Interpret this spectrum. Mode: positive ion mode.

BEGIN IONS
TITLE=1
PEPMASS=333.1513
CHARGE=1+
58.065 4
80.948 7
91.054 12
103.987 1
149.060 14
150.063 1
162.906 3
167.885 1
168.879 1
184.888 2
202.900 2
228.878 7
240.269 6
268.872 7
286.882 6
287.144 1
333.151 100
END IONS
Composition C13H26NaO8+; not identified further. Another ion of the same compound would help confirm this. Retention 5.8 min.

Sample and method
Acquired on: Q Exactive
Method: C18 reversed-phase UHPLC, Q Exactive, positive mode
Run type: blank
Data set: EMP 500 Metabolomics
Tags: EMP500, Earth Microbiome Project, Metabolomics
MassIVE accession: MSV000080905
